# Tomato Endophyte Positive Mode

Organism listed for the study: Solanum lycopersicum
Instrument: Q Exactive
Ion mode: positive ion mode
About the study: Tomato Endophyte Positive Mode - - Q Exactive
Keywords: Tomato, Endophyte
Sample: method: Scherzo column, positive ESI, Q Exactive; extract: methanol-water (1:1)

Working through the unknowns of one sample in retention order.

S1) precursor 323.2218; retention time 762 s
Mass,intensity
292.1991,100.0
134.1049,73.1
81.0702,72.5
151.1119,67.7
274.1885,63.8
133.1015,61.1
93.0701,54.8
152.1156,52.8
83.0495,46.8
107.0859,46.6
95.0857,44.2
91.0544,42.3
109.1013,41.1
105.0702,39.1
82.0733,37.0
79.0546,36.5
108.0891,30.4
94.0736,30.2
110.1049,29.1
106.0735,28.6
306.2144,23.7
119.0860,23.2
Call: C19H31O4+; most likely C19H30O4 as [M+H]+. No structure assigned.
Peak formulas, by exact mass: m/z 79.0546 C6H7+; m/z 81.0702 C6H9+; m/z 83.0495 C5H7O+; m/z 91.0544 C7H7+; m/z 93.0701 C7H9+; m/z 95.0857 C7H11+; m/z 105.0702 C8H9+; m/z 107.0859 C8H11+; m/z 109.1013 C8H13+; m/z 119.0860 C9H11+; m/z 133.1015 C10H13+ (C9H18O4 lost); m/z 151.1119 C10H15O+ (C9H16O3 lost)

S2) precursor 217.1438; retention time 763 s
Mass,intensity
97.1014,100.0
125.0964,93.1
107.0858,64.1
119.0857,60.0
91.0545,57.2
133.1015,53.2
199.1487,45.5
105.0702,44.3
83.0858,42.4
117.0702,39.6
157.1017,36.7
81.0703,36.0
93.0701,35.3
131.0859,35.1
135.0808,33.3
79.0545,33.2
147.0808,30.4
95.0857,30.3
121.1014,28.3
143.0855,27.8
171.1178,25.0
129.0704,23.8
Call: Tentatively the lipid MG 8:0;O (C11H22O5, [M+H-H2O]+).
Peak formulas, by exact mass: m/z 79.0545 C6H7+ (C5H14O4 lost); m/z 81.0703 C6H9+ (C5H12O4 lost); m/z 83.0858 C6H11+ (C5H10O4 lost); m/z 91.0545 C7H7+ (C4H14O4 lost); m/z 93.0701 C7H9+ (C4H12O4 lost); m/z 95.0857 C7H11+ (C4H10O4 lost); m/z 97.1014 C7H13+ (C4H8O4 lost); m/z 105.0702 C8H9+ (C3H12O4 lost); m/z 107.0858 C8H11+ (C3H10O4 lost); m/z 117.0702 C9H9+ (C2H12O4 lost); m/z 119.0857 C9H11+ (C2H10O4 lost); m/z 121.1014 C9H13+ (C2H8O4 lost); m/z 125.0964 C8H13O+ (C3H8O3 lost); m/z 129.0704 C10H9+ (CH12O4 lost); m/z 131.0859 C10H11+ (CH10O4 lost); m/z 133.1015 C10H13+ (CH8O4 lost); m/z 135.0808 C9H11O+ (C2H10O3 lost); m/z 147.0808 C10H11O+ (CH10O3 lost)

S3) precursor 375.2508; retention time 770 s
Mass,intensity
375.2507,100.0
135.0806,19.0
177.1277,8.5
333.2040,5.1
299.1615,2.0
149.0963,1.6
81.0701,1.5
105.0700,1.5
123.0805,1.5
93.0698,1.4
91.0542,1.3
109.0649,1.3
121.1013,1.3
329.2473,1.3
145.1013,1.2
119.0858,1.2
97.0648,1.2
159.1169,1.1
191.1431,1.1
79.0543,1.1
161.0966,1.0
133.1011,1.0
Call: Tentative composition C21H36NaO4+. This ion alone may not settle the call.
Peak formulas, by exact mass: m/z 79.0543 C6H7+; m/z 81.0701 C6H9+; m/z 91.0542 C7H7+; m/z 93.0698 C7H9+; m/z 97.0648 C6H9O+; m/z 105.0700 C8H9+; m/z 109.0649 C7H9O+; m/z 119.0858 C9H11+; m/z 121.1013 C9H13+; m/z 123.0805 C8H11O+; m/z 133.1011 C10H13+; m/z 135.0806 C9H11O+; m/z 145.1013 C11H13+; m/z 149.0963 C10H13O+; m/z 159.1169 C12H15+; m/z 161.0966 C11H13O+; m/z 177.1277 C12H17O+ (C9H19NaO3 lost); m/z 191.1431 C13H19O+ (C8H17NaO3 lost); m/z 333.2040 C18H30NaO4+ (C3H6 lost); m/z 375.2507 C21H36NaO4+ (precursor)

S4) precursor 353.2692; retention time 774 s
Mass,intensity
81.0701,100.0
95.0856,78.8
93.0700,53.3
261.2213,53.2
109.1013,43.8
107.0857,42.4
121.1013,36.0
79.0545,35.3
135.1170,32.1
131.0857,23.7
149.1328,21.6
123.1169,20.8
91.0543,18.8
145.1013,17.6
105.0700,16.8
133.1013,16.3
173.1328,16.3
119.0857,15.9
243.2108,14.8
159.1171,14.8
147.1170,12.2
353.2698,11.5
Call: Tentatively the lipid MG 18:3 (C21H36O4, [M+H]+).
Peak formulas, by exact mass: m/z 79.0545 C6H7+; m/z 81.0701 C6H9+; m/z 91.0543 C7H7+; m/z 93.0700 C7H9+; m/z 95.0856 C7H11+; m/z 105.0700 C8H9+; m/z 107.0857 C8H11+; m/z 109.1013 C8H13+; m/z 119.0857 C9H11+; m/z 121.1013 C9H13+; m/z 123.1169 C9H15+; m/z 131.0857 C10H11+; m/z 133.1013 C10H13+; m/z 135.1170 C10H15+; m/z 145.1013 C11H13+; m/z 147.1170 C11H15+; m/z 149.1328 C11H17+; m/z 159.1171 C12H15+ (C9H22O4 lost); m/z 173.1328 C13H17+ (C8H20O4 lost); m/z 243.2108 C18H27+ (C3H10O4 lost); m/z 261.2213 C18H29O+ (C3H8O3 lost); m/z 353.2698 C21H37O4+ (precursor)

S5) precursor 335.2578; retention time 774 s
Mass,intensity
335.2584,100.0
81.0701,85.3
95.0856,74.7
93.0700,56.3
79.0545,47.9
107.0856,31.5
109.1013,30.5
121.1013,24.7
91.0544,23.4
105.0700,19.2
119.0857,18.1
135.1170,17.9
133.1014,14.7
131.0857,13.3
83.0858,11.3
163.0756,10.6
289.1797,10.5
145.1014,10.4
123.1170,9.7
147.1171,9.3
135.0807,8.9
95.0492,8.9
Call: Tentatively the lipid MG 18:3 (C21H36O4, [M+H-H2O]+).
Peak formulas, by exact mass: m/z 79.0545 C6H7+; m/z 81.0701 C6H9+; m/z 83.0858 C6H11+; m/z 91.0544 C7H7+; m/z 93.0700 C7H9+; m/z 95.0492 C6H7O+; m/z 95.0856 C7H11+; m/z 105.0700 C8H9+; m/z 107.0856 C8H11+; m/z 109.1013 C8H13+; m/z 119.0857 C9H11+; m/z 121.1013 C9H13+; m/z 123.1170 C9H15+; m/z 131.0857 C10H11+; m/z 133.1014 C10H13+; m/z 135.0807 C9H11O+; m/z 135.1170 C10H15+; m/z 145.1014 C11H13+ (C10H22O3 lost); m/z 147.1171 C11H15+ (C10H20O3 lost); m/z 163.0756 C10H11O2+ (C11H24O lost); m/z 335.2584 C21H35O3+ (precursor)

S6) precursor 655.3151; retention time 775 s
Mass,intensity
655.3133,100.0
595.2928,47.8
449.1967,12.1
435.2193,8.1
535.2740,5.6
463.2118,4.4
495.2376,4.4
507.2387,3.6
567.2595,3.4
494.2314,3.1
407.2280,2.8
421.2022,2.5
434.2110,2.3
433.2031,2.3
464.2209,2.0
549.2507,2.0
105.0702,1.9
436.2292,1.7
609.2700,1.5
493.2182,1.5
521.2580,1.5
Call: Losses from the precursor: C2H4O2 to 595.2928. Formula: undetermined. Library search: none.

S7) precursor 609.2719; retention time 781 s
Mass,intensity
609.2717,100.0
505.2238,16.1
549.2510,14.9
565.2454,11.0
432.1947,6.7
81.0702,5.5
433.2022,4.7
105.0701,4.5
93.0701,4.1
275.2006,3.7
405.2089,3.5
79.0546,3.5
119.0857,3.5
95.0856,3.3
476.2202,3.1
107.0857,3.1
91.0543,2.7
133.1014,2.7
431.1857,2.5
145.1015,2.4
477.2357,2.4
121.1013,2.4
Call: Losses from the precursor: C2H4O2 to 549.2510. By mass alone: 145.1015 C11H13+, 133.1014 C10H13+, 121.1013 C9H13+, 119.0857 C9H11+, 107.0857 C8H11+, 105.0701 C8H9+, 95.0856 C7H11+, 93.0701 C7H9+, 91.0543 C7H7+, 81.0702 C6H9+, 79.0546 C6H7+. Formula: undetermined. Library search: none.

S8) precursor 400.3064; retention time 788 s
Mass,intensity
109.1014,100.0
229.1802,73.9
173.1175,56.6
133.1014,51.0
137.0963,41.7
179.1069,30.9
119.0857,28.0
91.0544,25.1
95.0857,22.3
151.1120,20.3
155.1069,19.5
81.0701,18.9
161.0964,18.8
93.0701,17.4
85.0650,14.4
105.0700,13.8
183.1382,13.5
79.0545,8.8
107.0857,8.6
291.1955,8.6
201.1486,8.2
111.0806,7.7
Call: Tentative composition C22H42NO5+. This ion alone may not settle the call.
Peak formulas, by exact mass: m/z 79.0545 C6H7+; m/z 81.0701 C6H9+; m/z 85.0650 C5H9O+; m/z 91.0544 C7H7+; m/z 93.0701 C7H9+; m/z 95.0857 C7H11+; m/z 105.0700 C8H9+; m/z 107.0857 C8H11+; m/z 109.1014 C8H13+; m/z 111.0806 C7H11O+; m/z 119.0857 C9H11+; m/z 133.1014 C10H13+; m/z 137.0963 C9H13O+; m/z 151.1120 C10H15O+; m/z 155.1069 C9H15O2+; m/z 161.0964 C11H13O+; m/z 173.1175 C9H17O3+; m/z 179.1069 C11H15O2+; m/z 183.1382 C11H19O2+; m/z 201.1486 C11H21O3+ (C11H21NO2 lost); m/z 229.1802 C13H25O3+ (C9H17NO2 lost)

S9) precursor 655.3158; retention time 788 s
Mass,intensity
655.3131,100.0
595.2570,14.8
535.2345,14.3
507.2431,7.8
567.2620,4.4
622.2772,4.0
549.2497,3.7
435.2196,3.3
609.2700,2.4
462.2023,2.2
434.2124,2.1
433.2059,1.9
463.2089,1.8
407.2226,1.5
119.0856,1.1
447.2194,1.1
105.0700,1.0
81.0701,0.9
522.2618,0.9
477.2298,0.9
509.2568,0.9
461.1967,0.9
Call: By mass alone: 119.0856 C9H11+, 105.0700 C8H9+, 81.0701 C6H9+. Formula: undetermined. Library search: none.

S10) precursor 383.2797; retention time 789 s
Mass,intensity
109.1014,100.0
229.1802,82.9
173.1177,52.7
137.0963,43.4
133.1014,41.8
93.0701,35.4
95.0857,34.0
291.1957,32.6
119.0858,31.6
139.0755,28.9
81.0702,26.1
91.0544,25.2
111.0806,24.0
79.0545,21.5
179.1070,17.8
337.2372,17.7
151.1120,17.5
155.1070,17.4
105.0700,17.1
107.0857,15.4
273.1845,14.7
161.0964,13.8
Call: C22H39O5+; most likely C22H38O5 as [M+H]+. No structure assigned.
Peak formulas, by exact mass: m/z 79.0545 C6H7+; m/z 81.0702 C6H9+; m/z 91.0544 C7H7+; m/z 93.0701 C7H9+; m/z 95.0857 C7H11+; m/z 105.0700 C8H9+; m/z 107.0857 C8H11+; m/z 109.1014 C8H13+; m/z 111.0806 C7H11O+; m/z 119.0858 C9H11+; m/z 133.1014 C10H13+; m/z 137.0963 C9H13O+; m/z 139.0755 C8H11O2+; m/z 151.1120 C10H15O+; m/z 155.1070 C9H15O2+; m/z 161.0964 C11H13O+; m/z 173.1177 C9H17O3+; m/z 179.1070 C11H15O2+; m/z 229.1802 C13H25O3+ (C9H14O2 lost); m/z 337.2372 C20H33O4+ (C2H6O lost)

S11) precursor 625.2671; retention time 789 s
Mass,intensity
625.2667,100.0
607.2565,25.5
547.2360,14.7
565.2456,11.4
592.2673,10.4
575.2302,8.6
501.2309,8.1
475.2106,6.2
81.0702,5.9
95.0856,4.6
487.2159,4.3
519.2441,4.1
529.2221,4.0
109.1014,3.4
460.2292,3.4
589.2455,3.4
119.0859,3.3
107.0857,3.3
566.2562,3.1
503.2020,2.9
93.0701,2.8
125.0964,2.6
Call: Tentative composition C35H37N4O7+. Likely class: Tetrapyrroles and derivatives.
Peak formulas, by exact mass: m/z 81.0702 C6H9+; m/z 93.0701 C7H9+; m/z 95.0856 C7H11+; m/z 107.0857 C8H11+; m/z 109.1014 C8H13+; m/z 119.0859 C9H11+; m/z 125.0964 C8H13O+; m/z 460.2292 C32H30NO2+ (C3H7N3O5 lost); m/z 487.2159 C33H29NO3+•; m/z 529.2221 C32H33O7+ (C3H4N4 lost); m/z 547.2360 C33H31N4O4+ (C2H6O3 lost); m/z 565.2456 C33H33N4O5+ (C2H4O2 lost); m/z 575.2302 C34H31N4O5+ (CH6O2 lost); m/z 589.2455 C35H33N4O5+ (2 H2O lost); m/z 607.2565 C35H35N4O6+ (H2O lost); m/z 625.2667 C35H37N4O7+ (precursor)

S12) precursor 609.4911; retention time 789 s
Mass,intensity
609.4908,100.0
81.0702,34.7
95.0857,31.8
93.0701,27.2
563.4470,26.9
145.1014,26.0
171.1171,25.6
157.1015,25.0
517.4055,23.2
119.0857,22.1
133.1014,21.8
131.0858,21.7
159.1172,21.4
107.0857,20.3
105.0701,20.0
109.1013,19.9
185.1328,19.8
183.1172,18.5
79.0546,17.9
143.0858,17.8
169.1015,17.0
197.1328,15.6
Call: Tentative composition C40H65O4+. This scan alone may not settle the call.
Peak formulas, by exact mass: m/z 79.0546 C6H7+; m/z 81.0702 C6H9+; m/z 93.0701 C7H9+; m/z 95.0857 C7H11+; m/z 105.0701 C8H9+; m/z 107.0857 C8H11+; m/z 109.1013 C8H13+; m/z 119.0857 C9H11+; m/z 131.0858 C10H11+; m/z 133.1014 C10H13+; m/z 143.0858 C11H11+; m/z 145.1014 C11H13+; m/z 157.1015 C12H13+; m/z 159.1172 C12H15+; m/z 169.1015 C13H13+; m/z 171.1171 C13H15+; m/z 183.1172 C14H15+; m/z 185.1328 C14H17+; m/z 197.1328 C15H17+; m/z 563.4470 C38H59O3+ (C2H6O lost); m/z 609.4908 C40H65O4+ (precursor)

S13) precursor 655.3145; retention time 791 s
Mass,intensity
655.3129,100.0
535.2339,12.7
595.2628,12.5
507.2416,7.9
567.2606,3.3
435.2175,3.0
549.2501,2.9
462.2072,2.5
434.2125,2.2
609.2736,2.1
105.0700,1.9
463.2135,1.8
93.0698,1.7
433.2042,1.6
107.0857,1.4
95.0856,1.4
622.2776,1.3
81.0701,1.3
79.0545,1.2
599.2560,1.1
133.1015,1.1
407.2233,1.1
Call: Losses from the precursor: C2H6O to 609.2736. By mass alone: 133.1015 C10H13+, 107.0857 C8H11+, 105.0700 C8H9+, 95.0856 C7H11+, 93.0698 C7H9+, 81.0701 C6H9+, 79.0545 C6H7+. Formula: undetermined. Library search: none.

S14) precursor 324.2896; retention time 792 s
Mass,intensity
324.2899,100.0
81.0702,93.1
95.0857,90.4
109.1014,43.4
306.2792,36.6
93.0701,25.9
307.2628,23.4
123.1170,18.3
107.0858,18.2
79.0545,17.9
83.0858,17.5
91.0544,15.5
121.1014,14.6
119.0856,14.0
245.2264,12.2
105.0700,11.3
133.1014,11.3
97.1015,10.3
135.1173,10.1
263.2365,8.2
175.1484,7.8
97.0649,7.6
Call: C20H38NO2+; most likely C20H37NO2 as [M+H]+. No structure assigned.
Peak formulas, by exact mass: m/z 79.0545 C6H7+; m/z 81.0702 C6H9+; m/z 83.0858 C6H11+; m/z 91.0544 C7H7+; m/z 93.0701 C7H9+; m/z 95.0857 C7H11+; m/z 97.0649 C6H9O+; m/z 97.1015 C7H13+; m/z 105.0700 C8H9+; m/z 107.0858 C8H11+; m/z 109.1014 C8H13+; m/z 119.0856 C9H11+; m/z 121.1014 C9H13+; m/z 123.1170 C9H15+; m/z 133.1014 C10H13+ (C10H25NO2 lost); m/z 135.1173 C10H15+ (C10H23NO2 lost); m/z 175.1484 C13H19+ (C7H19NO2 lost); m/z 245.2264 C18H29+ (C2H9NO2 lost); m/z 263.2365 C18H31O+ (C2H7NO lost); m/z 306.2792 C20H36NO+ (H2O lost); m/z 307.2628 C20H35O2+ (NH3 lost); m/z 324.2899 C20H38NO2+ (precursor)

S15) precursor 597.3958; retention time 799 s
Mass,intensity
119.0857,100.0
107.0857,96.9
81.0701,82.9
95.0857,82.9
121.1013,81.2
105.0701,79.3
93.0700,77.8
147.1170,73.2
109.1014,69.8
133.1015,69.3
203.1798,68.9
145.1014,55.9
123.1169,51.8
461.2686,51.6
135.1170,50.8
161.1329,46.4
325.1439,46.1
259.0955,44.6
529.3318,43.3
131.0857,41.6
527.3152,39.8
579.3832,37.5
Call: Ranked ion formulas (unconfirmed): C40H53O4+ (score 0.63, explains 96%). The first would be C40H52O4 as [M+H]+. If C40H53O4+: assigned ions: 579.3832 C40H51O3+, 529.3318 C35H45O4+, 527.3152 C35H43O4+, 461.2686 C30H37O4+, 325.1439 C20H21O4+, 203.1798 C15H23+, 161.1329 C12H17+, 147.1170 C11H15+, 145.1014 C11H13+, 135.1170 C10H15+, 133.1015 C10H13+, 131.0857 C10H11+, 123.1169 C9H15+, 121.1013 C9H13+, 119.0857 C9H11+, 109.1014 C8H13+, 107.0857 C8H11+, 105.0701 C8H9+, 95.0857 C7H11+, 93.0700 C7H9+, 81.0701 C6H9+. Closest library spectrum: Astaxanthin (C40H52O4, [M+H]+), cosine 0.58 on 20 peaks; too weak to name it.

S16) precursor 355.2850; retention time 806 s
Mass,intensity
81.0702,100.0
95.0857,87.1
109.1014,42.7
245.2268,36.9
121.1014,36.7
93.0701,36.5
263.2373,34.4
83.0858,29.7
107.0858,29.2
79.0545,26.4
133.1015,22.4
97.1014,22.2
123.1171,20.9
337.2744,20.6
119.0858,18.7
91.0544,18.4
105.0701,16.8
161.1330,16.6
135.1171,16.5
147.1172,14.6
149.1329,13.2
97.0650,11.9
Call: C21H39O4+; most likely C21H38O4 as [M+H]+. No structure assigned.
Peak formulas, by exact mass: m/z 79.0545 C6H7+; m/z 81.0702 C6H9+; m/z 83.0858 C6H11+; m/z 91.0544 C7H7+; m/z 93.0701 C7H9+; m/z 95.0857 C7H11+; m/z 97.0650 C6H9O+; m/z 97.1014 C7H13+; m/z 105.0701 C8H9+; m/z 107.0858 C8H11+; m/z 109.1014 C8H13+; m/z 119.0858 C9H11+; m/z 121.1014 C9H13+; m/z 123.1171 C9H15+; m/z 133.1015 C10H13+; m/z 135.1171 C10H15+; m/z 147.1172 C11H15+; m/z 149.1329 C11H17+; m/z 161.1330 C12H17+ (C9H22O4 lost); m/z 245.2268 C18H29+ (C3H10O4 lost); m/z 263.2373 C18H31O+ (C3H8O3 lost); m/z 337.2744 C21H37O3+ (H2O lost)

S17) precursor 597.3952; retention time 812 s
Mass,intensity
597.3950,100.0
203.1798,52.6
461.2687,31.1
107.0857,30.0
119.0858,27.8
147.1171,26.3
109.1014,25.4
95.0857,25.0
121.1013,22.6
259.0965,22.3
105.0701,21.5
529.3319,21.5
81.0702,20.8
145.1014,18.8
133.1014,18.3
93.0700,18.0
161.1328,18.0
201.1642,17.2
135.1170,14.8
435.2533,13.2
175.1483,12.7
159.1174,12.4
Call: Tentative composition C40H53O4+.
Peak formulas, by exact mass: m/z 81.0702 C6H9+; m/z 93.0700 C7H9+; m/z 95.0857 C7H11+; m/z 105.0701 C8H9+; m/z 107.0857 C8H11+; m/z 109.1014 C8H13+; m/z 119.0858 C9H11+; m/z 121.1013 C9H13+; m/z 133.1014 C10H13+; m/z 135.1170 C10H15+; m/z 145.1014 C11H13+; m/z 147.1171 C11H15+; m/z 159.1174 C12H15+; m/z 161.1328 C12H17+; m/z 175.1483 C13H19+; m/z 201.1642 C15H21+; m/z 203.1798 C15H23+; m/z 259.0965 C15H15O4+; m/z 435.2533 C28H35O4+ (C12H18 lost); m/z 461.2687 C30H37O4+ (C10H16 lost); m/z 529.3319 C35H45O4+ (C5H8 lost); m/z 597.3950 C40H53O4+ (precursor)

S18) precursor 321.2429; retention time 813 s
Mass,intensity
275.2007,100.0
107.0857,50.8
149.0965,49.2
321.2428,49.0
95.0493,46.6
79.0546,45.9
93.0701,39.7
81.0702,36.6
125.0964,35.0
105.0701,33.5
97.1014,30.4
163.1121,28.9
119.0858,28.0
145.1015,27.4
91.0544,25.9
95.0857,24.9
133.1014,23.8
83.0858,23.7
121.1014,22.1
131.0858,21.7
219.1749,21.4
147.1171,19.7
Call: Tentatively the lipid FA 18:4;O ethyl ester (C20H32O3, [M+H]+).
Peak formulas, by exact mass: m/z 79.0546 C6H7+; m/z 81.0702 C6H9+; m/z 83.0858 C6H11+; m/z 91.0544 C7H7+; m/z 93.0701 C7H9+; m/z 95.0493 C6H7O+; m/z 95.0857 C7H11+; m/z 97.1014 C7H13+; m/z 105.0701 C8H9+; m/z 107.0857 C8H11+; m/z 119.0858 C9H11+; m/z 121.1014 C9H13+; m/z 125.0964 C8H13O+ (C12H20O2 lost); m/z 131.0858 C10H11+ (C10H22O3 lost); m/z 133.1014 C10H13+ (C10H20O3 lost); m/z 145.1015 C11H13+ (C9H20O3 lost); m/z 147.1171 C11H15+ (C9H18O3 lost); m/z 149.0965 C10H13O+ (C10H20O2 lost); m/z 163.1121 C11H15O+ (C9H18O2 lost); m/z 219.1749 C15H23O+ (C5H10O2 lost); m/z 275.2007 C18H27O2+ (C2H6O lost); m/z 321.2428 C20H33O3+ (precursor)

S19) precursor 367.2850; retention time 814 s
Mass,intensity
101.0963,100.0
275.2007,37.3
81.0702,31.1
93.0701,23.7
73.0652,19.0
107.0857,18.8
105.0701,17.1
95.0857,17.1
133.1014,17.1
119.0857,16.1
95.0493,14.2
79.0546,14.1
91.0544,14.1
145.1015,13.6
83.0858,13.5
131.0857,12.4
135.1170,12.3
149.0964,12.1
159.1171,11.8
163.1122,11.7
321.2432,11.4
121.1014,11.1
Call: C22H39O4+; most likely C22H38O4 as [M+H]+. No structure assigned. This scan alone may not settle the call.
Peak formulas, by exact mass: m/z 73.0652 C4H9O+; m/z 79.0546 C6H7+; m/z 81.0702 C6H9+; m/z 83.0858 C6H11+; m/z 91.0544 C7H7+; m/z 93.0701 C7H9+; m/z 95.0493 C6H7O+; m/z 95.0857 C7H11+; m/z 101.0963 C6H13O+; m/z 105.0701 C8H9+; m/z 107.0857 C8H11+; m/z 119.0857 C9H11+; m/z 121.1014 C9H13+; m/z 131.0857 C10H11+; m/z 133.1014 C10H13+; m/z 135.1170 C10H15+; m/z 145.1015 C11H13+; m/z 149.0964 C10H13O+; m/z 159.1171 C12H15+; m/z 163.1122 C11H15O+; m/z 321.2432 C20H33O3+ (C2H6O lost)

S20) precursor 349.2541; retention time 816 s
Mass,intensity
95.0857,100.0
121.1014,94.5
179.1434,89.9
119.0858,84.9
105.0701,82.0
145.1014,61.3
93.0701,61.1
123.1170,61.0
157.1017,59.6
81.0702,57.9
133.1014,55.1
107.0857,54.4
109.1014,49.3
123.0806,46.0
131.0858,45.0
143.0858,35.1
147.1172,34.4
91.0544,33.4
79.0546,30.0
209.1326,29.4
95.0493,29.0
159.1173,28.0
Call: Tentative composition C25H33O+. This scan alone may not settle the call.
Peak formulas, by exact mass: m/z 79.0546 C6H7+; m/z 81.0702 C6H9+; m/z 91.0544 C7H7+; m/z 93.0701 C7H9+; m/z 95.0493 C6H7O+; m/z 95.0857 C7H11+; m/z 105.0701 C8H9+; m/z 107.0857 C8H11+; m/z 109.1014 C8H13+; m/z 119.0858 C9H11+; m/z 121.1014 C9H13+; m/z 123.0806 C8H11O+; m/z 123.1170 C9H15+; m/z 131.0858 C10H11+; m/z 133.1014 C10H13+; m/z 143.0858 C11H11+; m/z 145.1014 C11H13+; m/z 147.1172 C11H15+; m/z 157.1017 C12H13+ (C13H20O lost); m/z 159.1173 C12H15+ (C13H18O lost); m/z 179.1434 C12H19O+ (C13H14 lost); m/z 209.1326 C16H17+ (C9H16O lost)

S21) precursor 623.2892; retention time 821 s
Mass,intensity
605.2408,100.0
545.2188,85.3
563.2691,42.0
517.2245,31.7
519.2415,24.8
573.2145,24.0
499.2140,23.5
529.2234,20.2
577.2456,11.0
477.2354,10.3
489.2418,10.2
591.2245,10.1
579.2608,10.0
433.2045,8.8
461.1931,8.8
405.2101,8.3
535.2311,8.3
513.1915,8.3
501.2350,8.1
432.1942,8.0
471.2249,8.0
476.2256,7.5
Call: C36H39N4O6+; most likely C36H38N4O6 as [M+H]+. No structure assigned. Likely class: Tetrapyrroles and derivatives. This scan alone may not settle the call.
Peak formulas, by exact mass: m/z 471.2249 C24H31N4O6+ (C12H8 lost); m/z 499.2140 C31H31O6+ (C5H8N4 lost); m/z 517.2245 C32H29N4O3+ (C4H10O3 lost); m/z 529.2234 C33H29N4O3+ (C3H10O3 lost); m/z 545.2188 C33H29N4O4+ (C3H10O2 lost); m/z 577.2456 C34H33N4O5+ (C2H6O lost); m/z 579.2608 C34H35N4O5+ (C2H4O lost)

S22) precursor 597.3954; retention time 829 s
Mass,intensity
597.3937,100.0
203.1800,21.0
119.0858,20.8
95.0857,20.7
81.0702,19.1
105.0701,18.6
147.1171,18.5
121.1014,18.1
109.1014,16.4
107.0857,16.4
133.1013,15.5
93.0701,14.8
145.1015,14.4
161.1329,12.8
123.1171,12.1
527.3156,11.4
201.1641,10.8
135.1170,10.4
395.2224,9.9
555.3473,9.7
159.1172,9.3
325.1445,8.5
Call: Tentative composition C40H53O4+.
Peak formulas, by exact mass: m/z 81.0702 C6H9+; m/z 93.0701 C7H9+; m/z 95.0857 C7H11+; m/z 105.0701 C8H9+; m/z 107.0857 C8H11+; m/z 109.1014 C8H13+; m/z 119.0858 C9H11+; m/z 121.1014 C9H13+; m/z 123.1171 C9H15+; m/z 133.1013 C10H13+; m/z 135.1170 C10H15+; m/z 145.1015 C11H13+; m/z 147.1171 C11H15+; m/z 159.1172 C12H15+; m/z 161.1329 C12H17+; m/z 201.1641 C15H21+; m/z 203.1800 C15H23+; m/z 325.1445 C20H21O4+; m/z 395.2224 C25H31O4+; m/z 527.3156 C35H43O4+ (C5H10 lost); m/z 555.3473 C37H47O4+ (C3H6 lost); m/z 597.3937 C40H53O4+ (precursor)
